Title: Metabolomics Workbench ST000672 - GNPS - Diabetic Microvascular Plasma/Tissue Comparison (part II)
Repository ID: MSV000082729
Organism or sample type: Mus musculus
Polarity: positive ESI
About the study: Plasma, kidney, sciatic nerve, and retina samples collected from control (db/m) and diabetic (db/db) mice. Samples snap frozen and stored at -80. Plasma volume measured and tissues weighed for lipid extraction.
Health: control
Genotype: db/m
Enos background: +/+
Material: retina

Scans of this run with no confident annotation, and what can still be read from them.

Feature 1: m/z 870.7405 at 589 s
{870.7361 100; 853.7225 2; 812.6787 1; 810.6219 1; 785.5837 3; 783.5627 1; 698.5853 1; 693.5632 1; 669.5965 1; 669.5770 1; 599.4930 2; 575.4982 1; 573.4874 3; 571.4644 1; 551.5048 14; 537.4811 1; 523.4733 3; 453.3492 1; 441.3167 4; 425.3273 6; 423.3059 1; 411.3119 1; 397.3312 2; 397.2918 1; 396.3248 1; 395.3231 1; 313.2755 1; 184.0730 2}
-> Ion formula probably C55H98NO6+.

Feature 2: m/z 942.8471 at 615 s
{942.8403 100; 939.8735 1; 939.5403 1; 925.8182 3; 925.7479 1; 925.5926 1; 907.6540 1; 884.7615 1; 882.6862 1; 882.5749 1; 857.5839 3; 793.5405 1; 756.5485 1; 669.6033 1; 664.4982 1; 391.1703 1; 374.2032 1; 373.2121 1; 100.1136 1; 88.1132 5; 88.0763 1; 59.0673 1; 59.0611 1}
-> Low-mass fragments fit 88.0763 C4H10NO+, 59.0611 C2H7N2+.

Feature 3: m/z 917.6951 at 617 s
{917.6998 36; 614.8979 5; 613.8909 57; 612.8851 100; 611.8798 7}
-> Ion formula probably C57H98KO6+. This ion alone may not settle the call.

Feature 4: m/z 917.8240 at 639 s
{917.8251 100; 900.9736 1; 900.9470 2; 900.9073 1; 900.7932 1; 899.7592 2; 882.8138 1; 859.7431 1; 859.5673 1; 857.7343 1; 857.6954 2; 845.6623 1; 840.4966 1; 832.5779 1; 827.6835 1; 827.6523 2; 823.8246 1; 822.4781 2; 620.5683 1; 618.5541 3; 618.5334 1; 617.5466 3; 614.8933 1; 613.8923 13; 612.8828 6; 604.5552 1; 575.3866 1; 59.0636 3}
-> Ion formula probably C57H109N2O6+. This ion alone may not settle the call.

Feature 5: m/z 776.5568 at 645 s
{776.5562 100 "C45H79NO7P+ precursor"; 774.0809 1; 758.5820 1; 758.5414 1; 716.4522 2; 661.6153 2; 635.5803 1; 635.5400 3 "C43H71O3+"; 591.3600 1; 508.2846 1; 392.2937 14; 385.2742 34; 384.0804 1; 294.3203 2; 184.0735 1}
-> Tentatively the lipid PE O-40:7 (C45H78NO7P, [M+H]+).

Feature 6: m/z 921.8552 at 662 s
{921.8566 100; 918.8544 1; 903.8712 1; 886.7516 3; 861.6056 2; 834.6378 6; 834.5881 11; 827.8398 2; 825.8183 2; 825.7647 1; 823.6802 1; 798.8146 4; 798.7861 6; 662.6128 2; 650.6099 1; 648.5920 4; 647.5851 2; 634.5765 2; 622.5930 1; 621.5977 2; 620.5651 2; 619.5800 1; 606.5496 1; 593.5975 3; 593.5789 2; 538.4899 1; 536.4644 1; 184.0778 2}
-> Ion formula probably C57H113N2O6+. This ion alone may not settle the call.

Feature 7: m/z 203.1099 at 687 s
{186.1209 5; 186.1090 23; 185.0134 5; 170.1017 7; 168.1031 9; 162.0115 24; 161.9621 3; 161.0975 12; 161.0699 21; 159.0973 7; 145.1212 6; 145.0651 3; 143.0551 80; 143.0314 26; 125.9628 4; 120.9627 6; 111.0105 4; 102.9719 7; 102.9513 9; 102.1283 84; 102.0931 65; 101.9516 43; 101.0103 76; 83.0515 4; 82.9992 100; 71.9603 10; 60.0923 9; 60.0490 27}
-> Unknown.

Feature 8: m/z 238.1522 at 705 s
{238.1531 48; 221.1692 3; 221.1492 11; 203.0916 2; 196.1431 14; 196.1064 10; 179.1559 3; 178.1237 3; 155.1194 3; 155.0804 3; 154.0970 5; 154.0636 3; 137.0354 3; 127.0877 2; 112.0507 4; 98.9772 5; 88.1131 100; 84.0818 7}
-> Losses from the precursor: C2H2O to 196.1431. Low-mass fragments fit 88.1131 C5H14N+, 84.0818 C5H10N+.

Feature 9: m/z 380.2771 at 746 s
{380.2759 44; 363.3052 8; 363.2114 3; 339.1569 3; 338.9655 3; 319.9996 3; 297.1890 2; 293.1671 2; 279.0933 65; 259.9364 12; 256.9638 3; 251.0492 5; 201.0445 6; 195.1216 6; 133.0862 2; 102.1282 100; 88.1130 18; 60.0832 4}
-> Low-mass fragments fit 102.1282 C6H16N+, 88.1130 C5H14N+.

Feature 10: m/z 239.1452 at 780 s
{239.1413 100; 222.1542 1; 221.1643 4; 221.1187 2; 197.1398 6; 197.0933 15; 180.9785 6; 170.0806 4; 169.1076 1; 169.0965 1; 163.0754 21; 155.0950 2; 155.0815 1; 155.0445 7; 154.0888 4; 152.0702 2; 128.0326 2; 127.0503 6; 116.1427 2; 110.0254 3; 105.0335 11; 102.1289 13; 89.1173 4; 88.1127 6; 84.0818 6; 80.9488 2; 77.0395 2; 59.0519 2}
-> Low-mass fragments fit 116.1427 C7H18N+, 77.0395 C6H5+.

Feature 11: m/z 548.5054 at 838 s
{548.5057 100 "C35H66NO3+ precursor"; 531.4803 15 "C35H63O3+ loss of NH3"; 531.3870 5; 531.3036 2; 507.2216 3; 489.2539 7; 475.4142 100 "C31H55O3+ loss of C4H11N"; 468.3901 3; 419.3522 88 "C27H47O3+"; 317.1056 4; 219.1769 3; 205.1226 4; 167.0705 18 "C9H11O3+"; 163.1110 6; 149.0596 40 "C9H9O2+"; 107.0499 20 "C7H7O+"; 102.1283 7; 88.1128 8}
-> Likely Irganox 1076, CCCCCCCCCCCCCCCCCCOC(=O)CCc1cc(C(C)(C)C)c(O)c(C(C)(C)C)c1 or a close isomer (C35H62O3, [M+NH4]+). Likely class: Fatty Acyls.
Structure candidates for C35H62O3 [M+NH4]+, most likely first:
- Irganox 1076, CCCCCCCCCCCCCCCCCCOC(=O)CCc1cc(C(C)(C)C)c(O)c(C(C)(C)C)c1 (0.38)
- octadecyl 3-(2,3-ditert-butyl-4-hydroxyphenyl)propanoate, CCCCCCCCCCCCCCCCCCOC(=O)CCc1ccc(O)c(C(C)(C)C)c1C(C)(C)C (0.03)
- not listed (0.59)

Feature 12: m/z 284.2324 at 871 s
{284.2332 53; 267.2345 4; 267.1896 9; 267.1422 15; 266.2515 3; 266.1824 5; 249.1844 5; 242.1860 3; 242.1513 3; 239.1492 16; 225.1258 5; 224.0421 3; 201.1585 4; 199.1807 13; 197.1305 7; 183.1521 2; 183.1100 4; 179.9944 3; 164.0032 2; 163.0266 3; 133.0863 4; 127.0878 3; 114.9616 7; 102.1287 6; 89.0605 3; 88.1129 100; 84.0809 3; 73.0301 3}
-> Low-mass fragments fit 102.1287 C6H16N+, 88.1129 C5H14N+. Candidate ion formulas, none certain: C15H30N3O2+, score 0.11.

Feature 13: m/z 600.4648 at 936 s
{600.4666 100 "C30H66NO10+ precursor"; 598.5660 1; 583.4331 4; 565.5268 1; 505.1520 1; 439.3777 5 "C27H51O4+"; 437.2104 1; 415.2538 18 "C18H39O10+"; 411.3413 1; 383.3147 10; 371.2246 1; 355.2868 1; 355.0680 1; 283.1000 1; 221.1371 1; 177.1127 3 "C8H17O4+"; 135.0622 1; 133.0868 4 "C6H13O3+"; 89.0612 2}
-> Likely Polidocanol, CCCCCCCCCCCCOCCOCCOCCOCCOCCOCCOCCOCCOCCO or a close isomer (C30H62O10, [M+NH4]+).
Structure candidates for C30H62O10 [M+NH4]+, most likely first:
- Polidocanol, CCCCCCCCCCCCOCCOCCOCCOCCOCCOCCOCCOCCOCCO (0.31)
- CCCCCCCCCCC(C)OCCOCCOCCOCCOCCOCCOCCOCCOCCO (in silico) (0.04)
- not listed (0.65)

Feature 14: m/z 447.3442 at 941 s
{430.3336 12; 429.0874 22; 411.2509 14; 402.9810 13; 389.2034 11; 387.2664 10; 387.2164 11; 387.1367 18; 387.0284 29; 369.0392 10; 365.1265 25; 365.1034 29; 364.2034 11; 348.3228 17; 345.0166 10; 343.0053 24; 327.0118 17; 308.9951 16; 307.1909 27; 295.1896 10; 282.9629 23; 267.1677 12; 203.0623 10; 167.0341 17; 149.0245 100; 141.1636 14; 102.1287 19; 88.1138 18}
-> Low-mass fragments fit 141.1636 C10H21+, 102.1287 C6H16N+.

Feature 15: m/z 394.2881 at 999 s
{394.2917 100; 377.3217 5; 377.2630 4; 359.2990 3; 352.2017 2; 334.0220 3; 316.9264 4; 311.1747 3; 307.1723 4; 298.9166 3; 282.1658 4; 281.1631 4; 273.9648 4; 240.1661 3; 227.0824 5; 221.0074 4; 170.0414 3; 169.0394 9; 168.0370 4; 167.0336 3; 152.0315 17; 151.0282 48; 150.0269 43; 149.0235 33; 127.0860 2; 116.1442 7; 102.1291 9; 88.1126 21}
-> Low-mass fragments fit 116.1442 C7H18N+, 88.1126 C5H14N+.

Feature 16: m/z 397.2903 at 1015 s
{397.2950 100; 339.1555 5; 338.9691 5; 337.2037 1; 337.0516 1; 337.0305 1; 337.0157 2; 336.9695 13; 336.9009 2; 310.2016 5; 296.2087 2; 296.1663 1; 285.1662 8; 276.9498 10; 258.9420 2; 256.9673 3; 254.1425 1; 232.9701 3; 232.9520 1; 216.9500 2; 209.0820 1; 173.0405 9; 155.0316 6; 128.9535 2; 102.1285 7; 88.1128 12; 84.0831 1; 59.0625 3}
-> Low-mass fragments fit 102.1285 C6H16N+, 88.1128 C5H14N+.

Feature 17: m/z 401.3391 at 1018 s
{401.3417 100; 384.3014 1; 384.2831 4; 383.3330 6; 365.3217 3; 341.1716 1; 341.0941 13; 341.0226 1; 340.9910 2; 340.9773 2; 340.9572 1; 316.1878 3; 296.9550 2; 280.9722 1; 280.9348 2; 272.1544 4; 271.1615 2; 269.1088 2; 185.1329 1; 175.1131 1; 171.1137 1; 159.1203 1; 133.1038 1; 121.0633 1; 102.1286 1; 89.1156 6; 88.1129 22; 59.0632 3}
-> Low-mass fragments fit 102.1286 C6H16N+, 88.1129 C5H14N+.

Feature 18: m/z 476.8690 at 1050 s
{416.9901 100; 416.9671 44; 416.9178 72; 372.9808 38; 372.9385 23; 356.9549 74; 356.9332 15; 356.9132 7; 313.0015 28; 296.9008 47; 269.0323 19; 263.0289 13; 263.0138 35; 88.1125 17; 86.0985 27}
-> Likely inorganic or metal-containing ion. A better scan would help confirm this.

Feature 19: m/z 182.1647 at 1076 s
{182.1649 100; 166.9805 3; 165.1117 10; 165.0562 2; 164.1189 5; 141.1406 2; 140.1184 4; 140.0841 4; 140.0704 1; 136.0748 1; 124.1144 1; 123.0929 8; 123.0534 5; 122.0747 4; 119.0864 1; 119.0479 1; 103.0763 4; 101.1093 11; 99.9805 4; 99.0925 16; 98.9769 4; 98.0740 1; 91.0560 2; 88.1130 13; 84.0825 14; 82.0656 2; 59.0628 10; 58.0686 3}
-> Ion formula probably C10H20N3+. This ion alone may not settle the call.
